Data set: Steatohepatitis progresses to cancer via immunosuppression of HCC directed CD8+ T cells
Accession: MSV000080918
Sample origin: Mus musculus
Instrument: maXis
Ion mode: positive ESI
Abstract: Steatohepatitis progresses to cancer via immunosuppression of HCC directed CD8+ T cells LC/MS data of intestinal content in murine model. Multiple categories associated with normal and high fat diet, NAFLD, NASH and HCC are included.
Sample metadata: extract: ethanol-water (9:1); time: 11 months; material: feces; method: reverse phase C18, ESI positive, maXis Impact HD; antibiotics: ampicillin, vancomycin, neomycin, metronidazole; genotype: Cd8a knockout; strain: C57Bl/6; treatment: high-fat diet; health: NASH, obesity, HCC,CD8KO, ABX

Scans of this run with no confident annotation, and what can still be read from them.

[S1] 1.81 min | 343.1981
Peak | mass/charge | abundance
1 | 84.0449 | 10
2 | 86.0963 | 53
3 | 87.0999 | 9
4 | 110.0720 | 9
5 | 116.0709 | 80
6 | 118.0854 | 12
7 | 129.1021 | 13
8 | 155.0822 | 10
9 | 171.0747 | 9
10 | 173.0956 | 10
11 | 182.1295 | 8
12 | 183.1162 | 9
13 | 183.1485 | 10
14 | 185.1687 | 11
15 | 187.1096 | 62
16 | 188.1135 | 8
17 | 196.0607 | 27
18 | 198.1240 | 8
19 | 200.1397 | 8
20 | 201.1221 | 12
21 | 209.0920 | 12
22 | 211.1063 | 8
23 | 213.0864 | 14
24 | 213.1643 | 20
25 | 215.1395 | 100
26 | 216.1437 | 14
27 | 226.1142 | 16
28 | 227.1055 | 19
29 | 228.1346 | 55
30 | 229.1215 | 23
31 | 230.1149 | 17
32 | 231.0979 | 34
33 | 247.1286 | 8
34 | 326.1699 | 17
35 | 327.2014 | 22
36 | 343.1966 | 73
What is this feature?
Ion formula probably C15H27N4O5+. This scan alone may not settle the call.
Ranked candidates for C15H26N4O5 [M+H]+: Asn-Pro-Ile, CCC(C)C(NC(=O)C1CCCN1C(=O)C(N)CC(N)=O)C(=O)O 14%; Asn-Pro-Leu, CC(C)CC(NC(=O)C1CCCN1C(=O)C(N)CC(N)=O)C(=O)O 4%; not listed 82%
Annotated peaks: 84.0449 C4H6NO+; 86.0963 C5H12N+; 110.0720 C5H8N3+; 116.0709 C5H10NO2+; 118.0854 C5H12NO2+; 129.1021 C6H13N2O+; 155.0822 C7H11N2O2+; 171.0747 C7H11N2O3+; 173.0956 C12H13O+; 182.1295 C9H16N3O+; 183.1485 C10H19N2O+; 196.0607 C9H10NO4+; 198.1240 C9H16N3O2+; 200.1397 C9H18N3O2+; 201.1221 C9H17N2O3+; 209.0920 C10H13N2O3+; 211.1063 C10H15N2O3+; 213.0864 C9H13N2O4+; 215.1395 C10H19N2O3+; 228.1346 C10H18N3O3+; 231.0979 C9H15N2O5+; 247.1286 C10H19N2O5+; 326.1699 C15H24N3O5+; 343.1966 C15H27N4O5+ precursor

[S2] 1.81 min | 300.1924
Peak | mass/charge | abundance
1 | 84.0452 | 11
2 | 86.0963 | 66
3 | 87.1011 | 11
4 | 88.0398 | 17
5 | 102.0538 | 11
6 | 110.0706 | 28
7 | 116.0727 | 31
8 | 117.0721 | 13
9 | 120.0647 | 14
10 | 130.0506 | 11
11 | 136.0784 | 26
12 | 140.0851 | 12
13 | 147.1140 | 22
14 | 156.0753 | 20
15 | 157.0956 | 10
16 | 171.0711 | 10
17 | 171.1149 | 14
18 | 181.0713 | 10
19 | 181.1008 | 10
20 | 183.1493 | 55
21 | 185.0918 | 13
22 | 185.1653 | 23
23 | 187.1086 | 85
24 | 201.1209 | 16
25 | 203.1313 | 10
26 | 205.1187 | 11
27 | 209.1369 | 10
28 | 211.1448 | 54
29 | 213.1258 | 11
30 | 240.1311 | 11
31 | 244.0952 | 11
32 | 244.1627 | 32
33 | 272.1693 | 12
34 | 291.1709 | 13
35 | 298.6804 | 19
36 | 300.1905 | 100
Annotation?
Tentatively Ala-Pro-Ile, CCC(C)C(NC(=O)C1CCCN1C(=O)C(C)N)C(=O)O or a related isomer (C14H25N3O4, [M+H]+). This scan alone may not settle the call.
Ranked candidates for C14H25N3O4 [M+H]+: Ala-Pro-Ile, CCC(C)C(NC(=O)C1CCCN1C(=O)C(C)N)C(=O)O 35%; Ala-Pro-Leu, CC(C)CC(NC(=O)C1CCCN1C(=O)C(C)N)C(=O)O 16%; not listed 49%
Annotated peaks: 84.0452 C4H6NO+; 86.0963 C5H12N+; 88.0398 C3H6NO2+; 102.0538 C4H8NO2+; 110.0706 C5H8N3+; 120.0647 C4H10NO3+; 130.0506 C5H8NO3+; 147.1140 C6H15N2O2+; 156.0753 C6H10N3O2+; 157.0956 C7H13N2O2+; 171.1149 C13H15+; 183.1493 C10H19N2O+; 185.0918 C8H13N2O3+; 185.1653 C10H21N2O+; 187.1086 C8H15N2O3+; 205.1187 C8H17N2O4+; 211.1448 C11H19N2O2+; 300.1905 C14H26N3O4+ precursor

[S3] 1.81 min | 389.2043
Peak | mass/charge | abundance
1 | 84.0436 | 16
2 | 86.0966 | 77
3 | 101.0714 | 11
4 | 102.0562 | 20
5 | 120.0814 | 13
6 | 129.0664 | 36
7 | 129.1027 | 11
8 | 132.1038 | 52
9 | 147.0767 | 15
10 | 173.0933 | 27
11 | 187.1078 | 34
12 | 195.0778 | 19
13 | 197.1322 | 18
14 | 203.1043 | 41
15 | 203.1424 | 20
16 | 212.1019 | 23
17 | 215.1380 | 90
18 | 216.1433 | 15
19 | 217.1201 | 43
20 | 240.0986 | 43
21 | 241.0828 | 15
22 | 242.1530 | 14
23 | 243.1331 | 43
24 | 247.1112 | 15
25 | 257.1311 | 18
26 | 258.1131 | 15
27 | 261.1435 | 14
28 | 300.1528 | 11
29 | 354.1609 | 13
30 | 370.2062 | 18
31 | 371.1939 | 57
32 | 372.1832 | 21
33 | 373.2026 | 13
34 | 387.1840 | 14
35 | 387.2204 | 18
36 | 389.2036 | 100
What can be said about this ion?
Ion formula C16H29N4O7+; adduct and structure open. This scan alone may not settle the call.
Annotated peaks: 84.0436 C4H6NO+; 86.0966 C5H12N+; 101.0714 C4H9N2O+; 102.0562 C4H8NO2+; 120.0814 C8H10N+; 129.0664 C5H9N2O2+; 129.1027 C6H13N2O+; 147.0767 C5H11N2O3+; 173.0933 C7H13N2O3+; 187.1078 C8H15N2O3+; 195.0778 C9H11N2O3+; 203.1424 C14H19O+; 212.1019 C9H14N3O3+; 215.1380 C10H19N2O3+; 240.0986 C10H14N3O4+; 241.0828 C10H13N2O5+; 243.1331 C11H19N2O4+; 257.1311 C15H17N2O2+; 258.1131 C15H16NO3+; 261.1435 C11H21N2O5+; 300.1528 C13H22N3O5+; 371.1939 C16H27N4O6+; 389.2036 C16H29N4O7+ precursor

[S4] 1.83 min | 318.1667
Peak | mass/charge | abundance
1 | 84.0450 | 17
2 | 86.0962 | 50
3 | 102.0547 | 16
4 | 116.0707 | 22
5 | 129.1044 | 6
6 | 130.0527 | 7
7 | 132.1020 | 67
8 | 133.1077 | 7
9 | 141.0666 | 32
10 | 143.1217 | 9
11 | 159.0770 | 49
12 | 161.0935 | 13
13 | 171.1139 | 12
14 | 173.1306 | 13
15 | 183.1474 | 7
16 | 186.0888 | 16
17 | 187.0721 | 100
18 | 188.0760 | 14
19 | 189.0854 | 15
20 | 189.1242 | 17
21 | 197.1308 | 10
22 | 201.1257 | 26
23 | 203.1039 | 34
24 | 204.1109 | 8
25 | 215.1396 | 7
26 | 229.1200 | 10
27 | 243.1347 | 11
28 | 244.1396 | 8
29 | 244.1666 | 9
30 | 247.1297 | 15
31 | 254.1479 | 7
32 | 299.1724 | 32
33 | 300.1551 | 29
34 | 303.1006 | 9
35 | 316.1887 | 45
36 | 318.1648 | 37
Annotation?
Ion formula probably C13H24N3O6+.
Ranked candidates for C13H23N3O6 [M+H]+: Gly-Glu-Leu, CC(C)CC(NC(=O)C(CCC(=O)O)NC(=O)CN)C(=O)O 14%; Ala-Asp-Leu, CC(C)CC(NC(=O)C(CC(=O)O)NC(=O)C(C)N)C(=O)O 9%; Ala-Asp-Ile, CCC(C)C(NC(=O)C(CC(=O)O)NC(=O)C(C)N)C(=O)O 8%; Glu-Gly-Ile, CCC(C)C(NC(=O)CNC(=O)C(N)CCC(=O)O)C(=O)O 5%; Gly-Glu-Ile, CCC(C)C(NC(=O)C(CCC(=O)O)NC(=O)CN)C(=O)O 5%; not listed 59%
Annotated peaks: 84.0450 C4H6NO+; 86.0962 C5H12N+; 102.0547 C4H8NO2+; 116.0707 C5H10NO2+; 132.1020 C6H14NO2+; 141.0666 C6H9N2O2+; 159.0770 C6H11N2O3+; 161.0935 C6H13N2O3+; 171.1139 C8H15N2O2+; 183.1474 C10H19N2O+; 187.0721 C7H11N2O4+; 189.0854 C7H13N2O4+; 189.1242 C8H17N2O3+; 203.1039 C8H15N2O4+; 215.1396 C10H19N2O3+; 229.1200 C10H17N2O4+; 243.1347 C11H19N2O4+; 244.1666 C11H22N3O3+; 247.1297 C10H19N2O5+; 254.1479 C12H20N3O3+; 300.1551 C13H22N3O5+; 318.1648 C13H24N3O6+ precursor

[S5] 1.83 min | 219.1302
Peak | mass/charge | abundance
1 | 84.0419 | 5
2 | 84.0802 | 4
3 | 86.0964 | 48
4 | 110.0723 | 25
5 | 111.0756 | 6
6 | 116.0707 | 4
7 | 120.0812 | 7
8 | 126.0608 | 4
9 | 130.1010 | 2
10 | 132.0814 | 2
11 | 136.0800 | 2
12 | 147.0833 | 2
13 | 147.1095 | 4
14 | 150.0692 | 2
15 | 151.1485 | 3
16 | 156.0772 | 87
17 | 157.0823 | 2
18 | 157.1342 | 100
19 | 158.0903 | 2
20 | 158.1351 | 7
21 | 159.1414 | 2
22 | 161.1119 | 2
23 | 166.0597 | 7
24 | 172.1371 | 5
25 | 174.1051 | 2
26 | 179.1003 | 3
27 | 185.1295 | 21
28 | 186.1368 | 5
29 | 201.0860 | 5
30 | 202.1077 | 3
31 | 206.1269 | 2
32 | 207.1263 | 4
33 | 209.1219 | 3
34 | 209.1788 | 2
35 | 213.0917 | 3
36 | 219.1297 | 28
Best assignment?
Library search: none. No confident formula.

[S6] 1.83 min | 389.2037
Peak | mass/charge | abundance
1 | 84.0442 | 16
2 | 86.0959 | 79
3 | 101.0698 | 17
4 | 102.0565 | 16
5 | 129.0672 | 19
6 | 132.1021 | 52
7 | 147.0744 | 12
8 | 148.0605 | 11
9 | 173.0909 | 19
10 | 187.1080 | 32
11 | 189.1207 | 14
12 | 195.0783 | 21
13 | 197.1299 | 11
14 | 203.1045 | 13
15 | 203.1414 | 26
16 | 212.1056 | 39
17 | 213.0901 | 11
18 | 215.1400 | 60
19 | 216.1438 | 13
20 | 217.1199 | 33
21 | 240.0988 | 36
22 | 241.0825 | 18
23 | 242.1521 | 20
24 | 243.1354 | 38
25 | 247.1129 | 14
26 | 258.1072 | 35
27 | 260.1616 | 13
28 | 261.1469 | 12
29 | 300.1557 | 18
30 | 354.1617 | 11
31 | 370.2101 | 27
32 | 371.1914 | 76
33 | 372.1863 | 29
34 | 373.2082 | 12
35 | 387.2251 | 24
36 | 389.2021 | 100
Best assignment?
Ion C16H29N4O7+, likely [M+H]+ of C16H28N4O7; structure open. This scan alone may not settle the call.
Ranked candidates for C16H28N4O7 [M+H]+: Glu-Gln-Ile, CCC(C)C(NC(=O)C(CCC(N)=O)NC(=O)C(N)CCC(=O)O)C(=O)O 12%; Glu-Gln-Leu, CC(C)CC(NC(=O)C(CCC(N)=O)NC(=O)C(N)CCC(=O)O)C(=O)O 5%; CCC(C)C(NC(=O)C(C)NC(=O)CNC(=O)C(N)CCC(=O)O)C(=O)O (in silico) 4%; Gln-Glu-Leu, CC(C)CC(NC(=O)C(CCC(=O)O)NC(=O)C(N)CCC(N)=O)C(=O)O 3%; CC(C)CC(NC(=O)C(C)NC(=O)CNC(=O)C(N)CCC(=O)O)C(=O)O (in silico) 3%; not listed 73%
Annotated peaks: 84.0442 C4H6NO+; 86.0959 C5H12N+; 101.0698 C4H9N2O+; 102.0565 C4H8NO2+; 129.0672 C5H9N2O2+; 132.1021 C6H14NO2+; 148.0605 C5H10NO4+; 173.0909 C7H13N2O3+; 187.1080 C8H15N2O3+; 197.1299 C10H17N2O2+; 213.0901 C14H13O2+; 215.1400 C10H19N2O3+; 240.0988 C10H14N3O4+; 241.0825 C10H13N2O5+; 243.1354 C11H19N2O4+; 258.1072 C10H16N3O5+; 260.1616 C11H22N3O4+; 300.1557 C13H22N3O5+; 371.1914 C16H27N4O6+; 389.2021 C16H29N4O7+ precursor

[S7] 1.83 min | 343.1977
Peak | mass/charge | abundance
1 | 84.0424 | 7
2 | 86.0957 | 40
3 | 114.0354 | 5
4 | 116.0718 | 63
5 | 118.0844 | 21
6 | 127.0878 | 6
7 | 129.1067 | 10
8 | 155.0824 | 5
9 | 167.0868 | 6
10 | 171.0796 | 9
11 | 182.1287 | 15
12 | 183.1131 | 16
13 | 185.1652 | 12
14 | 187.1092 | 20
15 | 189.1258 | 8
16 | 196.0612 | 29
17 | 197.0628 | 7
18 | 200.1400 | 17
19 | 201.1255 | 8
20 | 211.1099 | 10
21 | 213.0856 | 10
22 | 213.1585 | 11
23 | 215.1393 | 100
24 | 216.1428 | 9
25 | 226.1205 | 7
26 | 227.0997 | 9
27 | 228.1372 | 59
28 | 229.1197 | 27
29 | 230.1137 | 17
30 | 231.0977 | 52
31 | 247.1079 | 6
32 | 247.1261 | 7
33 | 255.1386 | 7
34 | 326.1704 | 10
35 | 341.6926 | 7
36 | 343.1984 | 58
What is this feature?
Ion formula probably C15H27N4O5+. This scan alone may not settle the call.
Ranked candidates for C15H26N4O5 [M+H]+: Asn-Pro-Ile, CCC(C)C(NC(=O)C1CCCN1C(=O)C(N)CC(N)=O)C(=O)O 14%; Asn-Pro-Leu, CC(C)CC(NC(=O)C1CCCN1C(=O)C(N)CC(N)=O)C(=O)O 4%; not listed 82%
Annotated peaks: 86.0957 C5H12N+; 116.0718 C5H10NO2+; 127.0878 C6H11N2O+; 155.0824 C7H11N2O2+; 167.0868 C13H11+; 171.0796 C12H11O+; 182.1287 C9H16N3O+; 183.1131 C9H15N2O2+; 185.1652 C10H21N2O+; 187.1092 C8H15N2O3+; 196.0612 C9H10NO4+; 200.1400 C9H18N3O2+; 213.0856 C9H13N2O4+; 213.1585 C11H21N2O2+; 215.1393 C10H19N2O3+; 229.1197 C10H17N2O4+; 230.1137 C9H16N3O4+; 231.0977 C9H15N2O5+; 247.1079 C13H15N2O3+; 247.1261 C10H19N2O5+; 326.1704 C15H24N3O5+; 343.1984 C15H27N4O5+ precursor

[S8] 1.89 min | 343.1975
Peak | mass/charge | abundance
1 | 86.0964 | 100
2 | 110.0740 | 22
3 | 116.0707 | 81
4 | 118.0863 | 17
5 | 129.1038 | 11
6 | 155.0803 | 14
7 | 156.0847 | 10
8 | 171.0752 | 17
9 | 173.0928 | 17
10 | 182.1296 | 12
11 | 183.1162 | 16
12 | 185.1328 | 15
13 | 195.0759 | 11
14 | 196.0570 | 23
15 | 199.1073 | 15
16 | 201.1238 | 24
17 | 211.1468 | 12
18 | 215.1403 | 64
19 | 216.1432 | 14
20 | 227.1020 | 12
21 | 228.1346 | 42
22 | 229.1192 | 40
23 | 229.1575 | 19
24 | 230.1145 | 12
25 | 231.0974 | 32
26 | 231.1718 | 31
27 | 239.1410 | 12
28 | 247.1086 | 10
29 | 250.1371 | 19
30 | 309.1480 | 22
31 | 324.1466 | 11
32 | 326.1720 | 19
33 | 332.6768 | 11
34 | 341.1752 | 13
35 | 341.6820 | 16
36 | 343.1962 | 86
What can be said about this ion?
Ion formula probably C15H27N4O5+. This scan alone may not settle the call.
Ranked candidates for C15H26N4O5 [M+H]+: Asn-Pro-Ile, CCC(C)C(NC(=O)C1CCCN1C(=O)C(N)CC(N)=O)C(=O)O 14%; Asn-Pro-Leu, CC(C)CC(NC(=O)C1CCCN1C(=O)C(N)CC(N)=O)C(=O)O 4%; not listed 82%
Annotated peaks: 86.0964 C5H12N+; 116.0707 C5H10NO2+; 118.0863 C5H12NO2+; 129.1038 C6H13N2O+; 155.0803 C7H11N2O2+; 171.0752 C7H11N2O3+; 173.0928 C7H13N2O3+; 182.1296 C9H16N3O+; 195.0759 C9H11N2O3+; 199.1073 C9H15N2O3+; 201.1238 C9H17N2O3+; 215.1403 C10H19N2O3+; 227.1020 C10H15N2O4+; 228.1346 C10H18N3O3+; 229.1192 C10H17N2O4+; 230.1145 C9H16N3O4+; 231.0974 C9H15N2O5+; 231.1718 C11H23N2O3+; 239.1410 C12H19N2O3+; 247.1086 C13H15N2O3+; 250.1371 C9H20N3O5+; 326.1720 C15H24N3O5+; 343.1962 C15H27N4O5+ precursor

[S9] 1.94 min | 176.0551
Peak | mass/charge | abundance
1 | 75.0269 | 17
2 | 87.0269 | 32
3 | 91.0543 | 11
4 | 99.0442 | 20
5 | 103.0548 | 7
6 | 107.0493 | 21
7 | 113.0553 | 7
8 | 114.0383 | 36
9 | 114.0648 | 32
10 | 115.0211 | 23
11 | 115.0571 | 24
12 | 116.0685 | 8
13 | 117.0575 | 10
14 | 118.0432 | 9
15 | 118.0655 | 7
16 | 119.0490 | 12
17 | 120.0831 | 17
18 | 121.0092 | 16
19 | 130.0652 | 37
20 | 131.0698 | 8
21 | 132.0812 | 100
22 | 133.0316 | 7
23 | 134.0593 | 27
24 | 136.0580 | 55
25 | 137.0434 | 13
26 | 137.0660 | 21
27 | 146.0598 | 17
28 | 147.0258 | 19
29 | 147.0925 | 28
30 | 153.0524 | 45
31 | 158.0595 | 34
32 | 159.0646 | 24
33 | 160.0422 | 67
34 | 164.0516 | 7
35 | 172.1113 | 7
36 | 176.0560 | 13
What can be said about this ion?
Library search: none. No confident formula. Low-mass fragments fit 118.0655 C8H8N+, 103.0548 C8H7+.

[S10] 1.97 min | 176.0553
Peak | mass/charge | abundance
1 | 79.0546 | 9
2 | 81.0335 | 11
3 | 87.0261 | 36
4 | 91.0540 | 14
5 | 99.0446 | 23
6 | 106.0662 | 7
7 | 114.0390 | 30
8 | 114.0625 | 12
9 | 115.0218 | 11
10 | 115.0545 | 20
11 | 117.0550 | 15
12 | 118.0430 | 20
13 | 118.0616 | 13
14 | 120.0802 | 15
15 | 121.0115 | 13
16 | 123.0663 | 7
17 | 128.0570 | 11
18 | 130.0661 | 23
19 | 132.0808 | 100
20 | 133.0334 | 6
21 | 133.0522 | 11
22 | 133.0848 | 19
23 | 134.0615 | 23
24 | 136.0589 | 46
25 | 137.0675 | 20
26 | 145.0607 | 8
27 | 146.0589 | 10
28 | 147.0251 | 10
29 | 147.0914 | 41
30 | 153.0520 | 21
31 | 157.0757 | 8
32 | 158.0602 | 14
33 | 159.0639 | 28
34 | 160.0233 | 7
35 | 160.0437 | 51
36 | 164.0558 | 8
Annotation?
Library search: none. No confident formula.

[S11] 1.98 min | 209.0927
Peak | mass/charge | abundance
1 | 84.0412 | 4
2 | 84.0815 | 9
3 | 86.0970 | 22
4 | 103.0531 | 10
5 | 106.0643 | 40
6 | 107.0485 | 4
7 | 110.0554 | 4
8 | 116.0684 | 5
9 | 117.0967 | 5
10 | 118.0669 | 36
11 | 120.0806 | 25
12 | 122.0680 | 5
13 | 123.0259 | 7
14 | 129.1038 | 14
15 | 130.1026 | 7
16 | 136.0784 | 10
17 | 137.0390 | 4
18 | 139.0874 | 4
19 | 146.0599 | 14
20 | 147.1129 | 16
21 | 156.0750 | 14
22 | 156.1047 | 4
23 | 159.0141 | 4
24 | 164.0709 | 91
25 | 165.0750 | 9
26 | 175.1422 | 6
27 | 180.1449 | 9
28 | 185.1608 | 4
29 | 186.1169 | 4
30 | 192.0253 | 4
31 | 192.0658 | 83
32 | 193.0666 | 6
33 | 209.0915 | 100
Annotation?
Tentatively 2-[[(2S)-2-amino-2-phenylacetyl]amino]acetic acid, NC(C(=O)NCC(=O)O)c1ccccc1 or a related isomer (C10H12N2O3, [M+H]+). Likely class: Carboxylic acids and derivatives.
Ranked candidates for C10H12N2O3 [M+H]+: 2-[[(2S)-2-amino-2-phenylacetyl]amino]acetic acid, NC(C(=O)NCC(=O)O)c1ccccc1 64%; not listed 36%
Annotated peaks: 84.0815 C5H10N+; 103.0531 C8H7+; 106.0643 C7H8N+; 107.0485 C7H7O+; 120.0806 C8H10N+; 146.0599 C9H8NO+; 164.0709 C9H10NO2+; 192.0658 C10H10NO3+; 209.0915 C10H13N2O3+ precursor

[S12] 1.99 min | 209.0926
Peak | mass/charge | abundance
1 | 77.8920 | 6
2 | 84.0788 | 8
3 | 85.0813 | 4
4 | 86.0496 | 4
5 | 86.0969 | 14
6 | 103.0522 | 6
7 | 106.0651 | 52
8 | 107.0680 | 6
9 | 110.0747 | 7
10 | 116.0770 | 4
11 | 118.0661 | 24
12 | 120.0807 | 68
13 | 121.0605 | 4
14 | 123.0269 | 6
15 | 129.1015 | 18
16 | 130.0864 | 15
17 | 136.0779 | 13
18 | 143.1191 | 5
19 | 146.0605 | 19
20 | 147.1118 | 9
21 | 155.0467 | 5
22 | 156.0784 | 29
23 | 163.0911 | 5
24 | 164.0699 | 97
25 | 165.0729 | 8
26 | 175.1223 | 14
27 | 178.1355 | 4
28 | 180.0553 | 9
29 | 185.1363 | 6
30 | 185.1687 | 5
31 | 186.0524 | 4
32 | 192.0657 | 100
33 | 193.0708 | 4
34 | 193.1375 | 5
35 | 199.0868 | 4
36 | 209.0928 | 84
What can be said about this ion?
Tentatively 2-[[(2S)-2-amino-2-phenylacetyl]amino]acetic acid, NC(C(=O)NCC(=O)O)c1ccccc1 or a related isomer (C10H12N2O3, [M+H]+). Likely class: Carboxylic acids and derivatives.
Ranked candidates for C10H12N2O3 [M+H]+: 2-[[(2S)-2-amino-2-phenylacetyl]amino]acetic acid, NC(C(=O)NCC(=O)O)c1ccccc1 63%; not listed 37%
Annotated peaks: 106.0651 C7H8N+; 118.0661 C8H8N+; 120.0807 C8H10N+; 121.0605 C3H9N2O3+; 146.0605 C9H8NO+; 155.0467 C6H7N2O3+; 164.0699 C9H10NO2+; 192.0657 C10H10NO3+; 209.0928 C10H13N2O3+ precursor

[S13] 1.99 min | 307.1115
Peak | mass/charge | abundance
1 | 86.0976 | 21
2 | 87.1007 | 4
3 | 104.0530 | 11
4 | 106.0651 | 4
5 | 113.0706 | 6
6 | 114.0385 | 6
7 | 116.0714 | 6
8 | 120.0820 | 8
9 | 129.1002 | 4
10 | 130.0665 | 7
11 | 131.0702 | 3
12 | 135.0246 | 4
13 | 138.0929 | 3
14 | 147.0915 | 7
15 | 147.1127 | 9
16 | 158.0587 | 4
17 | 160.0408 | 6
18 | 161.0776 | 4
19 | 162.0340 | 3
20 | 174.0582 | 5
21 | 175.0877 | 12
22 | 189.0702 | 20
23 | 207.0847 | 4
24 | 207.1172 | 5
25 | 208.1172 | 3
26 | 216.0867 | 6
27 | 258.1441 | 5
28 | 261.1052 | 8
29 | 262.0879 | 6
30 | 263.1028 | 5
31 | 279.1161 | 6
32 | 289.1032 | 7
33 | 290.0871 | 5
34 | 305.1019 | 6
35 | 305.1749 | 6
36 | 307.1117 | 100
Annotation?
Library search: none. Candidate ion formulas, none certain: C15H19N2O3S+ (score 0.86, explains 83%); C12H23N2O3S2+ (score 0.13, explains 82%). The first would be C15H18N2O3S as [M+H]+. Under C15H19N2O3S+: fragments: 290.0871 C15H16NO3S+, 289.1032 C15H17N2O2S+, 279.1161 C14H19N2O2S+, 262.0879 C14H16NO2S+, 261.1052 C14H17N2OS+, 208.1172 C12H18NS+, 207.0847 C12H15OS+, 189.0702 C7H13N2O2S+, 175.0877 C10H11N2O+, 174.0582 C7H12NO2S+, 158.0587 C10H8NO+, 147.0915 C9H11N2+, 138.0929 C8H12NO+, 130.0665 C9H8N+, 120.0820 C8H10N+, 116.0714 C5H10NO2+, 114.0385 C5H8NS+, 113.0706 C5H9N2O+, 106.0651 C7H8N+, 104.0530 C4H10NS+, 86.0976 C5H12N+. Losses from the precursor: H2O to 289.1032, CO to 279.1161, CH3NO to 262.0879, CH2O2 to 261.1052.

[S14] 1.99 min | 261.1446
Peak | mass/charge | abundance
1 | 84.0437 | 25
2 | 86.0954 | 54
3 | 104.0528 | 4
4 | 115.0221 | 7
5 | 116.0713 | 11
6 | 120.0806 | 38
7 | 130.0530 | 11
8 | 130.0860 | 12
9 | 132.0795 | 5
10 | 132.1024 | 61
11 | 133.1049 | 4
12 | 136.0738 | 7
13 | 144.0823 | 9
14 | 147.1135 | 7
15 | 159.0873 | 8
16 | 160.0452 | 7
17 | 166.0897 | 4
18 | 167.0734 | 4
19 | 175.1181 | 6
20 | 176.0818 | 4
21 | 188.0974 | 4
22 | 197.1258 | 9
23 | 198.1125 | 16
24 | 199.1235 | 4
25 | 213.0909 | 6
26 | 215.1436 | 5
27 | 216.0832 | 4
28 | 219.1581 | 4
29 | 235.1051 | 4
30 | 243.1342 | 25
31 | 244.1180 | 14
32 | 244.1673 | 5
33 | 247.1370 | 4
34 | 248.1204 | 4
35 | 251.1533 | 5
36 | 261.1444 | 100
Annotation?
Tentatively gamma-Glutamylleucine, CC(C)CC(NC(=O)CCC(N)C(=O)O)C(=O)O or a related isomer (C11H20N2O5, [M+H]+). Likely class: Carboxylic acids and derivatives.
Ranked candidates for C11H20N2O5 [M+H]+: gamma-Glutamylleucine, CC(C)CC(NC(=O)CCC(N)C(=O)O)C(=O)O 51%; gamma-Glu-Ile, CCC(C)C(NC(=O)CCC(N)C(=O)O)C(=O)O 14%; not listed 35%
Annotated peaks: 84.0437 C4H6NO+; 86.0954 C5H12N+; 116.0713 C5H10NO2+; 120.0806 C8H10N+; 130.0860 C6H12NO2+; 132.0795 C9H10N+; 132.1024 C6H14NO2+; 144.0823 C10H10N+; 147.1135 C6H15N2O2+; 198.1125 C10H16NO3+; 243.1342 C11H19N2O4+; 244.1180 C11H18NO5+; 261.1444 C11H21N2O5+ precursor

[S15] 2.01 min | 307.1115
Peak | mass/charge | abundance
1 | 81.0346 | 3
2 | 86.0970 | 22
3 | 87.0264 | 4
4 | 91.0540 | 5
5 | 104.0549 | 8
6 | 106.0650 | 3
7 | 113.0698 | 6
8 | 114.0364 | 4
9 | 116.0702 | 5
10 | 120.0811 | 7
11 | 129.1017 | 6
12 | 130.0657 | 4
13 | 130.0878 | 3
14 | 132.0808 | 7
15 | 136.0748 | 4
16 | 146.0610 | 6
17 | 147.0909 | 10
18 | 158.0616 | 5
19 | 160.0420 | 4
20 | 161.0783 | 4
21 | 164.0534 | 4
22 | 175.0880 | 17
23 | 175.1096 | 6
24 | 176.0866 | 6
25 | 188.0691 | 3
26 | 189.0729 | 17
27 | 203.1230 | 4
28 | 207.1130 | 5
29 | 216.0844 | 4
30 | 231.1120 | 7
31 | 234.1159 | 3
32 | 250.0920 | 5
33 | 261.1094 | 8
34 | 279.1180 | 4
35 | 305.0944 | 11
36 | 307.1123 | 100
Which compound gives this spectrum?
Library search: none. Candidate ion formulas, none certain: C15H19N2O3S+ (score 0.90, explains 90%). The first would be C15H18N2O3S as [M+H]+. Under C15H19N2O3S+: main product ions: 279.1180 C14H19N2O2S+, 250.0920 C13H16NO2S+, 231.1120 C13H15N2O2+, 216.0844 C13H14NS+, 207.1130 C11H15N2O2+, 189.0729 C12H13S+, 188.0691 C11H10NO2+, 175.1096 C7H15N2O3+, 164.0534 C9H10NS+, 160.0420 C6H10NO2S+, 147.0909 C9H11N2+, 146.0610 C9H8NO+, 136.0748 C8H10NO+, 132.0808 C9H10N+, 130.0878 C6H12NO2+, 130.0657 C9H8N+, 129.1017 C6H13N2O+, 120.0811 C8H10N+, 116.0702 C5H10NO2+, 114.0364 C5H8NS+, 113.0698 C5H9N2O+, 106.0650 C7H8N+, 91.0540 C7H7+, 87.0264 C4H7S+, 86.0970 C5H12N+, 81.0346 C5H5O+. Losses from the precursor: CO to 279.1180.

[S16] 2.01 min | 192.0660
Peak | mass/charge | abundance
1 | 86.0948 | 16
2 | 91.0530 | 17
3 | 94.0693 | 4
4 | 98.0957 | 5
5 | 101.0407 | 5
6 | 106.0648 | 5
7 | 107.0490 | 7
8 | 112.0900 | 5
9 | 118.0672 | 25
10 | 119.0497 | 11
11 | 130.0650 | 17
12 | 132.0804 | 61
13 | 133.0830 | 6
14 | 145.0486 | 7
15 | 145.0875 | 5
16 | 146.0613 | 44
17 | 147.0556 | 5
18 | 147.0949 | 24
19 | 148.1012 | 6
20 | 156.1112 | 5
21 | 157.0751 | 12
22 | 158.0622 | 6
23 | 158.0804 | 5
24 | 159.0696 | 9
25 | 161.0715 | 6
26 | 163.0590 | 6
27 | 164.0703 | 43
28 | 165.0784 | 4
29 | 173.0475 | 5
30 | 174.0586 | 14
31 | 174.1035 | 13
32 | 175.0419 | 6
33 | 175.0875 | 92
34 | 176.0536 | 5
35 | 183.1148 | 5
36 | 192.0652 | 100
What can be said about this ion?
Ion formula probably C10H10NO3+.
